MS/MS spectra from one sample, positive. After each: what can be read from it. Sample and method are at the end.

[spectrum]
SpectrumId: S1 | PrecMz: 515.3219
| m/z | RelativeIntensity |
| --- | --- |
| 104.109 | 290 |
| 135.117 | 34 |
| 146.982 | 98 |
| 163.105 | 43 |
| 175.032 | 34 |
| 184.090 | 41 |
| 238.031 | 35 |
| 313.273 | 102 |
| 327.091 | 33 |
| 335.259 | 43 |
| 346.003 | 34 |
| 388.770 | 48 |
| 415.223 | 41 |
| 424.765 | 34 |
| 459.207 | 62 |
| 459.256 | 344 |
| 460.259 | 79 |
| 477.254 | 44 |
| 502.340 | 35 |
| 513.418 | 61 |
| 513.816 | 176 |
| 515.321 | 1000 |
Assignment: Neutral losses: C4H8 to 459.256, C6H12O6 to 335.259. Low-mass fragments fit 104.109 C5H14NO+. Elutes at 6.1 min.

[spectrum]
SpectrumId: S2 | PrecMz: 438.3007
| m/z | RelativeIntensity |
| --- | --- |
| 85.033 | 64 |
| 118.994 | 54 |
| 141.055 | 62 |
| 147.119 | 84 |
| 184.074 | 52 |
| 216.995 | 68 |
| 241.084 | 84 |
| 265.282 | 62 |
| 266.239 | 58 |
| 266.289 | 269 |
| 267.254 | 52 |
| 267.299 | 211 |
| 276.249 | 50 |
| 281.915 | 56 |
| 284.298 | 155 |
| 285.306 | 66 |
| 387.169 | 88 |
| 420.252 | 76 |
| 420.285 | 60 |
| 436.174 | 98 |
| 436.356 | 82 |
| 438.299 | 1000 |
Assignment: The ion is C21H45NO6P+. A better scan would help confirm this. Elutes at 6.1 min.

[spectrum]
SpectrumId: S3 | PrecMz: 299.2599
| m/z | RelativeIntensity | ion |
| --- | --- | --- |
| 81.072 | 207 | C6H9+ |
| 83.086 | 884 | C6H11+ |
| 95.087 | 346 | C7H11+ |
| 97.102 | 757 | C7H13+ |
| 109.102 | 225 | C8H13+ |
| 111.117 | 672 | C8H15+ |
| 123.117 | 230 | C9H15+ |
| 125.132 | 329 | C9H17+ |
| 133.102 | 338 | C10H13+ |
| 147.119 | 263 | C11H15+ |
| 149.134 | 181 | C11H17+ |
| 151.112 | 249 | C10H15O+ |
| 161.133 | 195 | C12H17+ |
| 163.150 | 241 | C12H19+ |
| 165.127 | 197 |  |
| 175.148 | 172 |  |
| 179.145 | 484 |  |
| 193.157 | 198 |  |
| 207.177 | 237 |  |
| 221.229 | 175 | C16H29+ |
| 245.228 | 811 | C18H29+ |
| 263.239 | 1000 | C18H31O+ |
Assignment: The ion is C18H35O3+. (p = 1.00). Elutes at 5.9 min.

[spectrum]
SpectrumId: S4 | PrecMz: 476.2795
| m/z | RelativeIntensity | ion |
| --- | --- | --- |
| 97.103 | 68 | C7H13+ |
| 133.082 | 66 |  |
| 134.110 | 89 |  |
| 154.942 | 99 |  |
| 158.117 | 70 | C8H16NO2+ |
| 179.089 | 72 |  |
| 195.001 | 256 |  |
| 265.264 | 68 |  |
| 313.270 | 103 |  |
| 314.186 | 70 | C14H30NNaO3P+ |
| 314.279 | 93 |  |
| 315.214 | 64 |  |
| 337.279 | 74 |  |
| 339.288 | 113 | C19H40NaO3+ |
| 355.213 | 80 |  |
| 383.363 | 91 |  |
| 415.234 | 80 |  |
| 416.220 | 85 | C18H36NNaO6P+ |
| 433.235 | 988 | C19H39NaO7P+ |
| 433.726 | 64 |  |
| 434.238 | 225 |  |
| 476.274 | 1000 | C21H44NNaO7P+ precursor |
Assignment: Likely the lipid LPE 16:0 (C21H44NO7P, [M+Na]+). (p = 0.79). Elutes at 5.9 min.

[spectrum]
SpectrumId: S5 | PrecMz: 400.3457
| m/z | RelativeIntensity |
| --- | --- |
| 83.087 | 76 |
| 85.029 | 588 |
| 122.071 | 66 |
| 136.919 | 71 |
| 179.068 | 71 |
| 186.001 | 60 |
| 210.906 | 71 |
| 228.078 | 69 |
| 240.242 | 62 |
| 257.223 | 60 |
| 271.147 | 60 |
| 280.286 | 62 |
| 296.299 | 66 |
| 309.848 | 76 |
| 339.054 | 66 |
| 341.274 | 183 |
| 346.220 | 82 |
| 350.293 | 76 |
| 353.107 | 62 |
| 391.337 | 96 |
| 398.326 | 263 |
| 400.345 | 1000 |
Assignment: Tentative composition C23H46NO4+. Elutes at 6.1 min.

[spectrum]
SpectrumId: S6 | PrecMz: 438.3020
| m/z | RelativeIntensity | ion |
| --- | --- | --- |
| 98.984 | 52 | H4O4P+ |
| 140.071 | 100 | C7H10NO2+ |
| 142.022 | 31 |  |
| 155.010 | 53 | C3H8O5P+ |
| 156.016 | 31 |  |
| 197.025 | 40 |  |
| 240.911 | 31 |  |
| 266.286 | 374 | C18H36N+ |
| 267.292 | 228 |  |
| 282.943 | 33 |  |
| 284.299 | 130 | C18H38NO+ |
| 285.299 | 46 |  |
| 298.280 | 36 |  |
| 345.230 | 34 |  |
| 347.085 | 31 |  |
| 364.267 | 34 | C18H39NO4P+ |
| 381.021 | 33 |  |
| 397.272 | 116 | C19H42O6P+ |
| 420.292 | 80 | C21H43NO5P+ |
| 422.202 | 33 |  |
| 423.517 | 38 |  |
| 438.301 | 1000 | C21H45NO6P+ precursor |
Assignment: Tentative composition C21H45NO6P+. (p = 0.76). Elutes at 6.2 min.

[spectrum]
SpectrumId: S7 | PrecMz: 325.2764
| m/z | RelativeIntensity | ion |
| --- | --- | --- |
| 81.071 | 202 | C6H9+ |
| 93.071 | 73 | C7H9+ |
| 95.088 | 82 |  |
| 109.102 | 79 | C8H13+ |
| 111.118 | 59 | C8H15+ |
| 121.101 | 165 | C9H13+ |
| 123.119 | 136 | C9H15+ |
| 139.113 | 102 | C9H15O+ |
| 147.118 | 67 | C11H15+ |
| 195.146 | 53 |  |
| 231.161 | 64 |  |
| 252.271 | 55 |  |
| 261.221 | 147 | C18H29O+ |
| 264.270 | 438 |  |
| 265.276 | 119 |  |
| 279.233 | 1000 | C18H31O2+ |
| 280.236 | 203 |  |
| 281.241 | 73 |  |
| 283.266 | 55 | C18H35O2+ |
| 306.282 | 111 |  |
| 323.257 | 239 |  |
| 325.274 | 587 | C20H37O3+ precursor |
Assignment: Tentative composition C20H37O3+. (p = 0.82). Elutes at 6.3 min.

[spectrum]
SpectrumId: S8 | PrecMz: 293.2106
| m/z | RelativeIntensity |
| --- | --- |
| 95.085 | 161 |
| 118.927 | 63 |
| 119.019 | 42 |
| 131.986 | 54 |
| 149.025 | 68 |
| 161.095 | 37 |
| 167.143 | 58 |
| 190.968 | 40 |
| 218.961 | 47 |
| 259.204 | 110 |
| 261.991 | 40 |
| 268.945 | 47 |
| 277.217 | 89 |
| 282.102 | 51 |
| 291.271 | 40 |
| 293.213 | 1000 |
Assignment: The ion is C16H30NaO3+. Another ion of the same compound would help confirm this. Elutes at 5.8 min.

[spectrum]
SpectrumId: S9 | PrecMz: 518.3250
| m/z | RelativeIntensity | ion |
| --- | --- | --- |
| 86.099 | 37 | C5H12N+ |
| 88.888 | 35 |  |
| 104.109 | 448 | C5H14NO+ |
| 125.004 | 35 |  |
| 146.981 | 120 | C2H5NaO4P+ |
| 184.075 | 400 |  |
| 192.957 | 40 |  |
| 202.213 | 41 |  |
| 313.282 | 146 |  |
| 390.050 | 34 |  |
| 395.295 | 50 | C20H44O5P+ |
| 415.215 | 38 |  |
| 459.197 | 62 |  |
| 459.249 | 628 | C21H41NaO7P+ |
| 460.255 | 160 |  |
| 467.219 | 68 |  |
| 495.800 | 36 |  |
| 515.321 | 454 |  |
| 515.818 | 80 |  |
| 515.972 | 42 |  |
| 516.313 | 167 |  |
| 518.325 | 1000 | C24H50NNaO7P+ precursor |
Assignment: Tentatively the lipid LPC 16:0 (C24H50NO7P, [M+Na]+). (p = 0.64). Elutes at 6.1 min.

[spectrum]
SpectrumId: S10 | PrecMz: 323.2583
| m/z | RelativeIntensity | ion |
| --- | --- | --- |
| 81.071 | 15 | C6H9+ |
| 83.086 | 12 | C6H11+ |
| 85.101 | 7 | C6H13+ |
| 95.088 | 10 |  |
| 97.066 | 9 | C6H9O+ |
| 97.102 | 21 | C7H13+ |
| 125.095 | 11 |  |
| 125.134 | 8 | C9H17+ |
| 129.093 | 9 | C7H13O2+ |
| 135.118 | 18 | C10H15+ |
| 139.113 | 26 | C9H15O+ |
| 167.145 | 12 | C11H19O+ |
| 171.136 | 13 |  |
| 177.164 | 9 |  |
| 185.150 | 7 |  |
| 209.189 | 11 |  |
| 247.244 | 23 | C18H31+ |
| 265.253 | 69 |  |
| 266.256 | 13 |  |
| 283.264 | 124 | C18H35O2+ |
| 284.266 | 9 |  |
| 323.258 | 1000 | C18H36NaO3+ precursor |
Assignment: Tentative composition C18H36NaO3+. (p = 0.85). Elutes at 6.3 min.

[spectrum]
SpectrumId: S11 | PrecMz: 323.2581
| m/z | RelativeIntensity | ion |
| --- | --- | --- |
| 81.070 | 14 |  |
| 83.088 | 11 | C6H11+ |
| 85.102 | 11 | C6H13+ |
| 97.100 | 11 | C7H13+ |
| 111.118 | 21 | C8H15+ |
| 123.116 | 11 |  |
| 125.097 | 24 | C8H13O+ |
| 135.116 | 23 |  |
| 139.114 | 23 | C9H15O+ |
| 149.133 | 13 |  |
| 153.129 | 12 | C10H17O+ |
| 163.149 | 18 | C12H19+ |
| 199.172 | 14 | C12H23O2+ |
| 209.191 | 12 |  |
| 227.207 | 12 |  |
| 247.243 | 43 |  |
| 248.248 | 12 |  |
| 265.254 | 85 |  |
| 266.259 | 10 |  |
| 283.265 | 136 | C18H35O2+ |
| 284.268 | 16 |  |
| 323.258 | 1000 | C18H36NaO3+ precursor |
Assignment: Tentative composition C18H36NaO3+. (p = 0.85). Elutes at 6.3 min.

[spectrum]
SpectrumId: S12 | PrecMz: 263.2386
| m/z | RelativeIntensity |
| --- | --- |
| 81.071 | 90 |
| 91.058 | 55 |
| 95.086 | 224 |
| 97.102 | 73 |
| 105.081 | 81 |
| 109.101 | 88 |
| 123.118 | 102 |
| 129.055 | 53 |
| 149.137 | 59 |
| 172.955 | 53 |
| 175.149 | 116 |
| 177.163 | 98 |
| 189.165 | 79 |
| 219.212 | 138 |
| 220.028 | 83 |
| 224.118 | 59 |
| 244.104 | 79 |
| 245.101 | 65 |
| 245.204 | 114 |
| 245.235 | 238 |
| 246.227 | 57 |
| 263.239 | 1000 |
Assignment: Tentative composition C18H31O+. Possibly formed in the source. Elutes at 6.0 min.

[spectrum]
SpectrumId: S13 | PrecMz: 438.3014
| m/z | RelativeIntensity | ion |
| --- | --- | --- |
| 85.032 | 33 |  |
| 85.065 | 40 | C5H9O+ |
| 104.107 | 37 | C5H14NO+ |
| 155.011 | 85 | C3H8O5P+ |
| 198.056 | 41 |  |
| 223.144 | 36 | C10H24O3P+ |
| 231.186 | 35 |  |
| 238.262 | 35 |  |
| 266.287 | 546 | C18H36N+ |
| 267.242 | 37 |  |
| 267.294 | 167 |  |
| 284.296 | 146 | C18H38NO+ |
| 285.242 | 35 | C17H33O3+ |
| 364.274 | 74 |  |
| 380.730 | 44 |  |
| 395.262 | 75 | C19H40O6P+ |
| 398.150 | 35 |  |
| 406.227 | 37 |  |
| 418.653 | 45 |  |
| 420.292 | 149 | C21H43NO5P+ |
| 436.297 | 34 |  |
| 438.298 | 1000 | C21H45NO6P+ precursor |
Assignment: C21H45NO6P+; most likely C21H44NO6P as [M+H]+. No structure assigned. (p = 0.74). Elutes at 6.1 min.

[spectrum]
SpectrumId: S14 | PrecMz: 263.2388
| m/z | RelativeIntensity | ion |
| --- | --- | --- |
| 81.070 | 144 | C6H9+ |
| 91.043 | 54 |  |
| 91.056 | 86 | C7H7+ |
| 95.089 | 188 |  |
| 96.090 | 102 |  |
| 109.103 | 242 | C8H13+ |
| 113.098 | 80 | C7H13O+ |
| 119.086 | 64 | C9H11+ |
| 123.118 | 108 | C9H15+ |
| 133.100 | 71 | C10H13+ |
| 135.121 | 130 |  |
| 137.136 | 54 |  |
| 147.118 | 102 | C11H15+ |
| 151.114 | 64 | C10H15O+ |
| 161.134 | 146 | C12H17+ |
| 163.150 | 64 | C12H19+ |
| 177.166 | 124 | C13H21+ |
| 179.180 | 56 | C13H23+ |
| 203.186 | 44 |  |
| 245.231 | 442 |  |
| 246.232 | 64 |  |
| 263.240 | 1000 | C18H31O+ precursor |
Assignment: The ion is C18H31O+. Possibly formed in the source. (p = 1.00). Elutes at 5.9 min.

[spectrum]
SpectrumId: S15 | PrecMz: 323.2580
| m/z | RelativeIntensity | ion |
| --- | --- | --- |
| 83.087 | 34 | C6H11+ |
| 85.101 | 24 | C6H13+ |
| 93.072 | 25 |  |
| 95.086 | 18 | C7H11+ |
| 97.061 | 15 |  |
| 97.100 | 14 | C7H13+ |
| 121.104 | 21 | C9H13+ |
| 135.120 | 21 |  |
| 139.115 | 27 |  |
| 149.133 | 24 |  |
| 163.149 | 16 | C12H19+ |
| 171.141 | 15 |  |
| 177.170 | 15 |  |
| 191.182 | 18 |  |
| 199.173 | 16 |  |
| 247.242 | 40 |  |
| 264.265 | 27 |  |
| 265.252 | 55 |  |
| 266.261 | 30 |  |
| 283.265 | 154 | C18H35O2+ |
| 284.269 | 20 |  |
| 323.258 | 1000 | C18H36NaO3+ precursor |
Assignment: Tentative composition C18H36NaO3+. (p = 0.85). Elutes at 6.3 min.

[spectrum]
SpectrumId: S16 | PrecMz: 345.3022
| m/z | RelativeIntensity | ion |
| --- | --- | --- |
| 81.070 | 172 | C6H9+ |
| 83.086 | 238 | C6H11+ |
| 95.089 | 138 |  |
| 97.100 | 191 | C7H13+ |
| 109.102 | 226 | C8H13+ |
| 123.118 | 198 | C9H15+ |
| 125.093 | 147 |  |
| 137.097 | 135 | C9H13O+ |
| 147.116 | 307 | C11H15+ |
| 151.105 | 138 |  |
| 151.150 | 204 | C11H19+ |
| 161.137 | 201 |  |
| 165.129 | 194 | C11H17O+ |
| 221.233 | 144 |  |
| 245.225 | 335 | C18H29+ |
| 263.240 | 711 | C18H31O+ |
| 281.248 | 1000 | C18H33O2+ |
| 282.247 | 238 |  |
| 309.278 | 141 | C20H37O2+ |
| 327.256 | 144 |  |
| 327.296 | 279 |  |
| 328.296 | 138 |  |
Assignment: Tentative composition C20H41O4+. Likely class: Fatty Acyls. (p = 0.80). Elutes at 5.8 min.
Candidates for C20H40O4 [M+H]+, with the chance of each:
ethyl 9,18-dihydroxyoctadecanoate, CCOC(=O)CCCCCCCC(O)CCCCCCCCCO: 0.22
ethyl 10,18-dihydroxyoctadecanoate, CCOC(=O)CCCCCCCCC(O)CCCCCCCCO: 0.17
ethyl 9,10-dihydroxyoctadecanoate, CCCCCCCCC(O)C(O)CCCCCCCC(=O)OCC: 0.05
something else: 0.56

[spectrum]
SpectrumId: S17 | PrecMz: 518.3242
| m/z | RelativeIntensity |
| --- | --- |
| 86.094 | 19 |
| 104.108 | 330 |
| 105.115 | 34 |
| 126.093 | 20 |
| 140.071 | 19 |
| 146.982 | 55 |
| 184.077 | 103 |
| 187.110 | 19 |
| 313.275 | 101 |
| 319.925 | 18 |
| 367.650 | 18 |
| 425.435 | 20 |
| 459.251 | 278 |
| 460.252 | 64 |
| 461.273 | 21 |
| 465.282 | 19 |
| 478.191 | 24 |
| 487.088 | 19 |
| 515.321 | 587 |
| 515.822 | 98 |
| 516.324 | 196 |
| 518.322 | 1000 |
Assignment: Tentatively the lipid LPC 16:0 (C24H50NO7P, [M+Na]+). Elutes at 6.1 min.

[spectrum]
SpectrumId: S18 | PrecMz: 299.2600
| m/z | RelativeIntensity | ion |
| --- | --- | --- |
| 81.071 | 271 | C6H9+ |
| 83.087 | 674 | C6H11+ |
| 95.086 | 349 | C7H11+ |
| 97.102 | 893 | C7H13+ |
| 109.102 | 233 | C8H13+ |
| 111.117 | 522 | C8H15+ |
| 121.102 | 206 | C9H13+ |
| 125.135 | 210 | C9H17+ |
| 133.100 | 282 | C10H13+ |
| 147.119 | 242 | C11H15+ |
| 149.134 | 203 | C11H17+ |
| 151.111 | 223 |  |
| 161.133 | 220 | C12H17+ |
| 163.149 | 206 | C12H19+ |
| 165.131 | 236 |  |
| 167.144 | 192 | C11H19O+ |
| 179.143 | 209 |  |
| 193.159 | 281 |  |
| 207.176 | 169 |  |
| 245.229 | 816 | C18H29+ |
| 246.232 | 235 |  |
| 263.239 | 1000 | C18H31O+ |
Assignment: The ion is C18H35O3+. (p = 1.00). Elutes at 5.9 min.

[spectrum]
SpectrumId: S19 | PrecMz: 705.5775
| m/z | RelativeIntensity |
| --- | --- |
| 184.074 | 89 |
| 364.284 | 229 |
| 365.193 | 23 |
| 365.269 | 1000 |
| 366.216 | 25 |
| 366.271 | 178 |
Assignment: Tentative composition C40H78N2NaO6+. A better scan would help confirm this. (p = 0.76). Elutes at 6.3 min.

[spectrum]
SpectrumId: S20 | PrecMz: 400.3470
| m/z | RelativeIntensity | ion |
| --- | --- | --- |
| 85.029 | 372 | C4H5O2+ |
| 119.085 | 37 | C9H11+ |
| 143.091 | 37 |  |
| 144.101 | 39 | C7H14NO2+ |
| 154.967 | 62 |  |
| 173.011 | 29 |  |
| 266.010 | 30 |  |
| 278.217 | 34 |  |
| 298.167 | 37 |  |
| 327.737 | 34 |  |
| 330.162 | 29 |  |
| 339.276 | 39 |  |
| 341.265 | 30 |  |
| 342.271 | 35 |  |
| 357.257 | 29 |  |
| 375.224 | 30 |  |
| 376.336 | 30 |  |
| 389.095 | 31 |  |
| 398.252 | 47 |  |
| 398.324 | 77 |  |
| 398.372 | 40 |  |
| 400.345 | 1000 | C23H46NO4+ precursor |
Assignment: Tentative composition C23H46NO4+. (p = 0.77). Elutes at 6.2 min.

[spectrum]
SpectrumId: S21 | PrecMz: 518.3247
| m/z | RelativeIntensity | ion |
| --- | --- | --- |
| 86.098 | 100 | C5H12N+ |
| 104.108 | 191 | C5H14NO+ |
| 105.110 | 112 |  |
| 124.999 | 139 |  |
| 136.933 | 62 |  |
| 146.984 | 156 |  |
| 184.077 | 613 | C12H10NO+ |
| 220.140 | 81 |  |
| 231.057 | 60 |  |
| 266.145 | 67 |  |
| 293.158 | 58 |  |
| 305.337 | 58 |  |
| 308.079 | 64 |  |
| 313.279 | 108 |  |
| 400.220 | 83 | C18H36NNaO5P+ |
| 459.250 | 784 | C21H41NaO7P+ |
| 460.249 | 202 | C20H40NNaO7P+ |
| 484.990 | 62 |  |
| 515.313 | 202 |  |
| 515.810 | 79 |  |
| 516.323 | 150 |  |
| 518.324 | 1000 | C24H50NNaO7P+ precursor |
Assignment: Likely the lipid LPC 16:0 (C24H50NO7P, [M+Na]+). (p = 0.74). Elutes at 6.1 min.

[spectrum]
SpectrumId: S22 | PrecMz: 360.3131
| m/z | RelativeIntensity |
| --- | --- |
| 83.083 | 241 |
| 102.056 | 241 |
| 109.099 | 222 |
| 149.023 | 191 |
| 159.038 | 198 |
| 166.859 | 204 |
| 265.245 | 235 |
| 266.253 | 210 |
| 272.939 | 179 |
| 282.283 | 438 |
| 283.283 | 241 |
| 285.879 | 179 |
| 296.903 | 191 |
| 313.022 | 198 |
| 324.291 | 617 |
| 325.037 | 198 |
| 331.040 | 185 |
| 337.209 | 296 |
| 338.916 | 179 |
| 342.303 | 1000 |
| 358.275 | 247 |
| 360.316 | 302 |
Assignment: Tentatively the lipid Cer 20:0;O3 (C20H41NO4, [M+H]+). Much of the strong signal is not assigned to this ion. Elutes at 5.9 min.

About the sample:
Source: Homo sapiens
MS platform: impact
Time: day 2
Method: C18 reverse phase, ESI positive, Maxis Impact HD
Extract: ethanol-water (9:1)
Material: feces
Clinical group: healthy
Project: Malawi Legume Study
Repository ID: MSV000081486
